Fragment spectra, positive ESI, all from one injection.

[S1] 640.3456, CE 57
m/z 363.2884 intensidad 1.00 = C23H39O3+
m/z 67.0542 intensidad 0.18 = C5H7+
m/z 79.0540 intensidad 0.15 = C6H7+
m/z 81.0699 intensidad 0.15 = C6H9+
m/z 455.3374 intensidad 0.13 = C26H47O6+ loss of C3H8NO6P
m/z 55.0545 intensidad 0.11 = C4H7+
m/z 369.1070 intensidad 0.10
m/z 516.6560 intensidad 0.09
m/z 93.0703 intensidad 0.09 = C7H9+
m/z 80.0726 intensidad 0.09
m/z 196.0205 intensidad 0.09
m/z 70.9088 intensidad 0.09
m/z 352.8997 intensidad 0.09
m/z 263.1410 intensidad 0.08 = C12H24O4P+
Annotation: Tentatively the lipid LPI 20:3 (C29H51O12P, [M+NH4]+). Retention time: 6.4 min.

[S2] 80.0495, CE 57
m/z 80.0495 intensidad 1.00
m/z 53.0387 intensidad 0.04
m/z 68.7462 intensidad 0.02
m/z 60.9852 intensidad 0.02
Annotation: The ion is C5H6N+. May be an in-source fragment. Retention time: 6.4 min.

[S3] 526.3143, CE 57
m/z 341.3048 intensidad 1.00 = C21H41O3+ loss of C3H8NO6P
m/z 88.0393 intensidad 0.71 = C3H6NO2+
m/z 98.9842 intensidad 0.64 = H4O4P+
m/z 106.0499 intensidad 0.30 = C3H8NO3+
m/z 421.2713 intensidad 0.29 = C21H42O6P+ loss of C3H7NO3
m/z 57.0701 intensidad 0.28 = C4H9+
m/z 155.0103 intensidad 0.20 = C3H8O5P+
m/z 71.0856 intensidad 0.16 = C5H11+
m/z 60.0446 intensidad 0.15 = C2H6NO+
m/z 85.1013 intensidad 0.09 = C6H13+
m/z 81.0699 intensidad 0.09 = C6H9+
m/z 354.2999 intensidad 0.08 = C21H40NO3+ loss of C3H9O6P
m/z 67.0544 intensidad 0.08 = C5H7+
m/z 95.0856 intensidad 0.08 = C7H11+
m/z 57.0337 intensidad 0.07 = C3H5O+
m/z 55.0545 intensidad 0.07 = C4H7+
m/z 69.0700 intensidad 0.05 = C5H9+
m/z 70.0288 intensidad 0.05 = C3H4NO+
m/z 109.1015 intensidad 0.04 = C8H13+
m/z 173.0210 intensidad 0.04 = C3H10O6P+
m/z 83.0857 intensidad 0.04
m/z 267.2674 intensidad 0.03
m/z 260.0526 intensidad 0.03
m/z 508.3011 intensidad 0.03
m/z 97.1010 intensidad 0.03
Annotation: Tentatively the lipid LPS 18:0 (C24H48NO9P, [M+H]+). Retention time: 6.4 min.

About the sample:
Species: Homo sapiens; Rickettsia parkeri
Instrument: Thermo Q Exactive HF hybrid Orbitrap
Study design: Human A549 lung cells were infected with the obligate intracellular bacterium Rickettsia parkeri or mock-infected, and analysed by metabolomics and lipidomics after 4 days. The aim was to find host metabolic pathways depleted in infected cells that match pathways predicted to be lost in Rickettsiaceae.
Treatment: Rickettsia parkeri infection
Time: 4 days
Strain: A549
Material: A549 cells
Sample metadata: genotype: Rickettsia parkeri & human
Study: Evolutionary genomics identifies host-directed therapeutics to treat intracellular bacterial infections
